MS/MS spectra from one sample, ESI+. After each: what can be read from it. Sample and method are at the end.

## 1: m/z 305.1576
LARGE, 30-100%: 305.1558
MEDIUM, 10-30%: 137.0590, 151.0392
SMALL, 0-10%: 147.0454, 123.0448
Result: [M+Na]+ of C12H26O7, probably Hexaethylene glycol, OCCOCCOCCOCCOCCOCCO. Likely class: Organooxygen compounds. Another ion of the same compound would help confirm this. Confidence 0.77. tR 2.8 min.
Peak assignments: 305.1558 C12H26NaO7+ (precursor); 137.0590 C8H9O2+; 123.0448 C7H7O2+

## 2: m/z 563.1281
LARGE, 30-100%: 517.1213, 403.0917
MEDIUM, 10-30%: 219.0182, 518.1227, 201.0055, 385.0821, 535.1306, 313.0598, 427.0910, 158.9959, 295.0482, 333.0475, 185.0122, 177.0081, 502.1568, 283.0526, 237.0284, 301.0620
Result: Neutral losses: CO to 535.1306, CH2O2 to 517.1213. Candidate ion formulas, none certain: C32H23N2O6S+ (score 0.09, explains 96%). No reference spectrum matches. tR 3.2 min.

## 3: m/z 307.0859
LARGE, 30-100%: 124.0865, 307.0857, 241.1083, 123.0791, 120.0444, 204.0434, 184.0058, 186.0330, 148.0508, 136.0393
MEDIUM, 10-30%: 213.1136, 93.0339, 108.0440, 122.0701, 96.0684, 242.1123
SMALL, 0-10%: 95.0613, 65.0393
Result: [M+H]+ of C13H14N4O3S, probably Cc1cc(C)nc(NS(=O)(=O)c2ccc(NC=O)cc2)n1. Likely class: Benzene and substituted derivatives. Confidence 0.72. tR 3.3 min.
Structure candidates for C13H14N4O3S [M+H]+, most likely first: 0.72 Cc1cc(C)nc(NS(=O)(=O)c2ccc(NC=O)cc2)n1; 0.28 not listed
Peak assignments: 307.0857 C13H15N4O3S+ (precursor); 241.1083 C13H13N4O+; 213.1136 C12H13N4+; 204.0434 C6H10N3O3S+; 186.0330 C6H8N3O2S+; 184.0058 C7H6NO3S+; 148.0508 C7H6N3O+; 136.0393 C7H6NO2+; 124.0865 C6H10N3+; 123.0791 C6H9N3+•; 120.0444 C7H6NO+; 108.0440 C6H6NO+; 95.0613 C5H7N2+; 93.0339 C6H5O+; 65.0393 C5H5+

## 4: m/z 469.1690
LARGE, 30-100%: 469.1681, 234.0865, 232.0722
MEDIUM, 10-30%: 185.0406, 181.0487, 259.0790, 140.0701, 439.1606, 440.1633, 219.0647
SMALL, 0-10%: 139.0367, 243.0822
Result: Likely formula C20H30O11 ([M+Na]+, ion C20H30NaO11+). Confidence 0.87. tR 3.4 min.
Structure candidates for C20H30O11 [M+Na]+, most likely first: 0.41 COc1cc(C=CCO)cc(OC)c1OC(CO)COC1OC(CO)C(O)C(O)C1O; 0.59 not listed
Peak assignments: 469.1681 C20H30NaO11+ (precursor); 440.1633 C19H29NaO10+•; 439.1606 C19H28NaO10+; 259.0790 C9H16NaO7+; 234.0865 C11H15NaO4+•; 219.0647 C12H11O4+; 139.0367 C5H8NaO3+

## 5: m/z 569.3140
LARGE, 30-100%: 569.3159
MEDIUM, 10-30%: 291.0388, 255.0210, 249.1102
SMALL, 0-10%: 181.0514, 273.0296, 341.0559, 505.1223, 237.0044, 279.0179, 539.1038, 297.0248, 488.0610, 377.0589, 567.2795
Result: Composition C24H50NaO13+; not identified further. Another ion of the same compound would help confirm this. tR 3.9 min.

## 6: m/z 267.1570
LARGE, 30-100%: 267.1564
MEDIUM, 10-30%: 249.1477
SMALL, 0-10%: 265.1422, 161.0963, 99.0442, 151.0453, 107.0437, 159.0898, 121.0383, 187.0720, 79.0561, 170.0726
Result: Ion formula probably C13H24NaO4+. Confidence 0.65. tR 3.9 min.
Peak assignments: 267.1564 C13H24NaO4+ (precursor); 249.1477 C13H22NaO3+; 161.0963 C11H13O+; 99.0442 C5H7O2+

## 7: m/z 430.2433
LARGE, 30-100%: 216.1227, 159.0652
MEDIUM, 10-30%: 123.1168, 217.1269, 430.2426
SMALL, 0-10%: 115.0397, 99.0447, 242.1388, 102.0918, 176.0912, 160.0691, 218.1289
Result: [M+H]+ of C21H35NO8, probably COC(=O)CCC(=O)OCCN1C(C)(C)CC(OC(=O)CCC(=O)OC)CC1(C)C. Likely class: Carboxylic acids and derivatives. Confidence 0.78. tR 4.0 min.
Structure candidates for C21H35NO8 [M+H]+, most likely first: 0.78 COC(=O)CCC(=O)OCCN1C(C)(C)CC(OC(=O)CCC(=O)OC)CC1(C)C; 0.22 not listed
Peak assignments: 430.2426 C21H36NO8+ (precursor); 242.1388 C12H20NO4+; 216.1227 C10H18NO4+; 176.0912 C7H14NO4+; 159.0652 C7H11O4+; 123.1168 C9H15+; 115.0397 C5H7O3+; 102.0918 C5H12NO+; 99.0447 C5H7O2+

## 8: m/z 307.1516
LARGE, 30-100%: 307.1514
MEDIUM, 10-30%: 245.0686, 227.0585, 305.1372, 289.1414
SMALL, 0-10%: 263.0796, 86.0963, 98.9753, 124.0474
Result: Neutral losses: H2O to 289.1414. Fragments with one fitting formula: 86.0963 C5H12N+. No confident formula. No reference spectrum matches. tR 4.1 min.

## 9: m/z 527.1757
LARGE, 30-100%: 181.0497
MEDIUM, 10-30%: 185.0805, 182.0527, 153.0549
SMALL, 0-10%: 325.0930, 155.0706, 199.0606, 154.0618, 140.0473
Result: Tentatively COc1cc(C(=O)OCC2OC(Oc3cc(OC)c(OC)c(OC)c3)C(O)C(O)C2O)cc(OC)c1O or a related isomer (C24H30O13, [M+H]+). Likely class: Tannins. Confidence 0.53. tR 4.3 min.
Structure candidates for C24H30O13 [M+H]+, most likely first: 0.12 COc1cc(C(=O)OCC2OC(Oc3cc(OC)c(OC)c(OC)c3)C(O)C(O)C2O)cc(OC)c1O; 0.04 COc1cc(OC)c(OC2OC(COC(=O)c3cc(OC)c(O)c(OC)c3)C(O)C(O)C2O)c(OC)c1 (in silico); 0.84 not listed
Peak assignments: 325.0930 C15H17O8+; 185.0805 C9H13O4+; 181.0497 C9H9O4+; 155.0706 C8H11O3+; 153.0549 C8H9O3+

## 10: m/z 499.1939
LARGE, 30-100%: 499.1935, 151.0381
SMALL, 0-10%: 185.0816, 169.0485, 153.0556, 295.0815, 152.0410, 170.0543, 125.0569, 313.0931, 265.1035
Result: Likely formula C25H32O9 ([M+Na]+, ion C25H32NaO9+). Another ion of the same compound would help confirm this. Confidence 0.89. tR 4.3 min.
Peak assignments: 499.1935 C25H32NaO9+ (precursor); 295.0815 C14H15O7+; 185.0816 C9H13O4+; 153.0556 C8H9O3+; 151.0381 C8H7O3+

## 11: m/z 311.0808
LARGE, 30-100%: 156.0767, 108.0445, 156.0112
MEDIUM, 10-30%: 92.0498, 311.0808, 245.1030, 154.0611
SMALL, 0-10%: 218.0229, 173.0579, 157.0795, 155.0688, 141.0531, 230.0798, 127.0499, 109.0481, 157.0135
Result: [M+H]+ of C12H14N4O4S, probably Sulfadimethoxine, COc1cc(NS(=O)(=O)c2ccc(N)cc2)nc(OC)n1. Likely class: Benzene and substituted derivatives. Confidence 0.79. tR 4.5 min.
Structure candidates for C12H14N4O4S [M+H]+, most likely first: 0.79 Sulfadimethoxine, COc1cc(NS(=O)(=O)c2ccc(N)cc2)nc(OC)n1; 0.09 sulphamoprine, COc1cc(OC)nc(NS(=O)(=O)c2ccc(N)cc2)n1; 0.05 Sulfadoxine, COc1ncnc(NS(=O)(=O)c2ccc(N)cc2)c1OC; 0.07 not listed
Peak assignments: 311.0808 C12H15N4O4S+ (precursor); 245.1030 C12H13N4O2+; 218.0229 C6H8N3O4S+; 156.0767 C6H10N3O2+; 156.0112 C6H6NO2S+; 154.0611 C6H8N3O2+; 108.0445 C6H6NO+; 92.0498 C6H6N+

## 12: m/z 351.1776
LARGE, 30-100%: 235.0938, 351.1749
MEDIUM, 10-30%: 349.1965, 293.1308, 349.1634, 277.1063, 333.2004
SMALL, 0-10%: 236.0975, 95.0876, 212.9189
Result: Ion formula probably C17H28NaO6+. This scan alone may not settle the call. Confidence 0.75. tR 4.5 min.
Peak assignments: 351.1749 C17H28NaO6+ (precursor); 277.1063 C13H18NaO5+; 235.0938 C11H16NaO4+

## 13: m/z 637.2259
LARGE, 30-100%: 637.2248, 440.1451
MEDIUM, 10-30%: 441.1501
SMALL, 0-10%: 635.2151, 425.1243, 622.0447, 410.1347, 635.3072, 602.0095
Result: Tentatively COc1ccc(C(O)C(CO)Oc2c(OC)cc(C3OCC4C(c5cc(OC)c(O)c(OC)c5)OCC34)cc2OC)cc1O or a related isomer (C32H38O12, [M+Na]+). Likely class: Furanoid lignans. Confidence 0.52. tR 4.9 min.
Structure candidates for C32H38O12 [M+Na]+, most likely first: 0.30 buddlenol C, COc1cc(C(O)C(CO)Oc2c(OC)cc(C3OCC4C(c5cc(OC)c(O)c(OC)c5)OCC34)cc2OC)ccc1O; 0.11 COc1cc(C(O)C(OC)Oc2c(OC)cc(C3OCC4C(c5cc(OC)c(O)c(OC)c5)OCC34)cc2OC)ccc1O; 0.07 COc1cc(C2OCC3C(c4cc(OC)c(OC(CO)C(O)c5cccc(O)c5OC)c(OC)c4)OCC23)cc(OC)c1O; 0.07 COc1ccc(C(O)C(CO)Oc2c(OC)cc(C3OCC4C(c5cc(OC)c(O)c(OC)c5)OCC34)cc2OC)cc1O; 0.03 COc1cc(C(O)C(CO)Oc2c(OC)cc(C3OC(c4cc(OC)c(O)c(OC)c4)C4COCC34)cc2OC)ccc1O; 0.42 not listed

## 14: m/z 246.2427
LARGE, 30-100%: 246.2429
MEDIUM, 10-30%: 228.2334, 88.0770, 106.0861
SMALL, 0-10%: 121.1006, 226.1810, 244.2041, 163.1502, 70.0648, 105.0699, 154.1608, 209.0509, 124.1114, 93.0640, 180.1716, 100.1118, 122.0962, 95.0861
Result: Composition C14H32NO2+; not identified further. Confidence 0.95. tR 5.1 min.
Structure candidates, most likely first: 0.30 Myristic acid, CCCCCCCCCCCCCC(=O)O as [M+NH4]+; 0.07 2-[decyl(2-hydroxyethyl)amino]ethanol, CCCCCCCCCCN(CCO)CCO as [M+H]+; 0.63 not listed
Peak assignments: 246.2429 C14H32NO2+ (precursor); 228.2334 C14H30NO+; 124.1114 C8H14N+; 121.1006 C9H13+; 106.0861 C4H12NO2+; 100.1118 C6H14N+; 95.0861 C7H11+; 88.0770 C4H10NO+; 70.0648 C4H8N+

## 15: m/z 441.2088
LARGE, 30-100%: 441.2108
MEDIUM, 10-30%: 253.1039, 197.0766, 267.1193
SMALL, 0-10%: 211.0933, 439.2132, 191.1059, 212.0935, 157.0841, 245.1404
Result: Ion formula probably C20H34NaO9+. tR 5.1 min.
Peak assignments: 441.2108 C20H34NaO9+ (precursor); 267.1193 C12H20NaO5+; 253.1039 C11H18NaO5+; 245.1404 C12H21O5+; 211.0933 C9H16NaO4+; 157.0841 C6H14NaO3+

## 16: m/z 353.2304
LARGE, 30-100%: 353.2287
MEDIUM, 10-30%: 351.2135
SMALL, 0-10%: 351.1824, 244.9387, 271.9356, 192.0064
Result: Ion formula probably C18H34NaO5+. tR 5.2 min.

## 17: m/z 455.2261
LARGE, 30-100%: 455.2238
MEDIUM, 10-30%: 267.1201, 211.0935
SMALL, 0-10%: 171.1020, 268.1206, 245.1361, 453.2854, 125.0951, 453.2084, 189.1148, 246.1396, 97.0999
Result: Ion formula probably C21H36NaO9+. tR 5.4 min.
Peak assignments: 455.2238 C21H36NaO9+ (precursor); 267.1201 C12H20NaO5+; 245.1361 C10H22NaO5+; 211.0935 C9H16NaO4+; 171.1020 C9H15O3+; 125.0951 C8H13O+

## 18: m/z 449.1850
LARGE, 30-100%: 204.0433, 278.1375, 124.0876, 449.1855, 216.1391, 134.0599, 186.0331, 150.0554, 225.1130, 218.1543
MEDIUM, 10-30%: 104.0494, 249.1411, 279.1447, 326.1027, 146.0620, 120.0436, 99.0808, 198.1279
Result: Fragments with one fitting formula: 104.0494 C7H6N+. Candidate ion formulas, none certain: C21H29N4O5S+ (score 0.09, explains 97%). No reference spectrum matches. tR 5.5 min.

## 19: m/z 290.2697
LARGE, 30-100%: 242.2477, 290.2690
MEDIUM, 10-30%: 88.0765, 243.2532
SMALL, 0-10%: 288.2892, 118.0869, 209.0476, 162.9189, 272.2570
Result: Ion formula probably C16H36NO3+. Confidence 0.50. tR 5.9 min.
Structure candidates for C16H36NO3 [M]+, most likely first: 0.43 dodecyl-hydroxy-bis(2-hydroxyethyl)azanium, CCCCCCCCCCCC[N+](O)(CCO)CCO; 0.57 not listed
Peak assignments: 290.2690 C16H36NO3+ (precursor); 272.2570 C16H34NO2+; 242.2477 C15H32NO+; 118.0869 C5H12NO2+; 88.0765 C4H10NO+

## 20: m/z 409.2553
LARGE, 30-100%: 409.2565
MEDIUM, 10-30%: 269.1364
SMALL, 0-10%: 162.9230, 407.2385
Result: Ion formula probably C23H37O6+. This scan alone may not settle the call. tR 6.0 min.

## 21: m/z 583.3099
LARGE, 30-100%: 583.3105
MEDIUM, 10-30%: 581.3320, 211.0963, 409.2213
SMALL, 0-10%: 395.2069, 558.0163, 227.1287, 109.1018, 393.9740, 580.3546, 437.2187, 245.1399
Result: Ion formula probably C28H48NaO11+. Another ion of the same compound would help confirm this. Confidence 0.75. tR 6.1 min.
Peak assignments: 583.3105 C28H48NaO11+ (precursor); 245.1399 C12H21O5+; 227.1287 C12H19O4+; 211.0963 C11H15O4+; 109.1018 C8H13+

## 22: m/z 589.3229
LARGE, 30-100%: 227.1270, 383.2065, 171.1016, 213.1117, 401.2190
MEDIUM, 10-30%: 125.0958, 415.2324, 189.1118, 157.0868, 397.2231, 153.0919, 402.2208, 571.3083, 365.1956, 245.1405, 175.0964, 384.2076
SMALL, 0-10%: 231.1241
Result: Ion formula probably C29H49O12+. tR 6.2 min.
Peak assignments: 571.3083 C29H47O11+; 415.2324 C21H35O8+; 401.2190 C20H33O8+; 397.2231 C21H33O7+; 383.2065 C20H31O7+; 365.1956 C20H29O6+; 231.1241 C11H19O5+; 227.1270 C12H19O4+; 213.1117 C11H17O4+; 189.1118 C9H17O4+; 175.0964 C8H15O4+; 171.1016 C9H15O3+; 157.0868 C8H13O3+; 153.0919 C9H13O2+; 125.0958 C8H13O+

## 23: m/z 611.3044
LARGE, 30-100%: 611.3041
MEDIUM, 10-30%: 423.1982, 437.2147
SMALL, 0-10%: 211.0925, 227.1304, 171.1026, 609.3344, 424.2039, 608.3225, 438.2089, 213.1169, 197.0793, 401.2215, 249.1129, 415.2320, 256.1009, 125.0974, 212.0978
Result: Ion formula probably C29H48NaO12+. tR 6.2 min.
Peak assignments: 611.3041 C29H48NaO12+ (precursor); 423.1982 C20H32NaO8+; 249.1129 C14H17O4+; 197.0793 C8H14NaO4+; 171.1026 C9H15O3+; 125.0974 C8H13O+

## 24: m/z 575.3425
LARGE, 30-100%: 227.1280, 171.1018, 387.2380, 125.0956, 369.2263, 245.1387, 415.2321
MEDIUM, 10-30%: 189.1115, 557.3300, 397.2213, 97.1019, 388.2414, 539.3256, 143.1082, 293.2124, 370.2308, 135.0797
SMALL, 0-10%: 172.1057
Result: Ion formula probably C29H51O11+. tR 6.3 min.
Peak assignments: 557.3300 C29H49O10+; 539.3256 C29H47O9+; 415.2321 C21H35O8+; 397.2213 C21H33O7+; 387.2380 C20H35O7+; 369.2263 C20H33O6+; 293.2124 C18H29O3+; 245.1387 C12H21O5+; 227.1280 C12H19O4+; 189.1115 C9H17O4+; 171.1018 C9H15O3+; 135.0797 C9H11O+; 125.0956 C8H13O+; 97.1019 C7H13+

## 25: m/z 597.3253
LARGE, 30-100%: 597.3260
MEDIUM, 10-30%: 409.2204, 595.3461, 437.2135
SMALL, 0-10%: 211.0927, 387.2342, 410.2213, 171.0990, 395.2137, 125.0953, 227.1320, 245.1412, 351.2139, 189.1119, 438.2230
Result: Ion formula probably C29H50NaO11+. tR 6.3 min.
Peak assignments: 597.3260 C29H50NaO11+ (precursor); 437.2135 C21H34NaO8+; 387.2342 C18H36NaO7+; 351.2139 C18H32NaO5+; 211.0927 C9H16NaO4+; 189.1119 C9H17O4+; 171.0990 C7H16NaO3+; 125.0953 C8H13O+

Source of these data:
Sample origin: Homo sapiens
MS platform: maXis
Preparation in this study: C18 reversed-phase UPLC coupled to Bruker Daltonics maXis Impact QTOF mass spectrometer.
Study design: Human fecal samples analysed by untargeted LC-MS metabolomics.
Material: feces
Method: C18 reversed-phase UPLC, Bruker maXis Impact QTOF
Title: ONR - Human- QTOF
Repository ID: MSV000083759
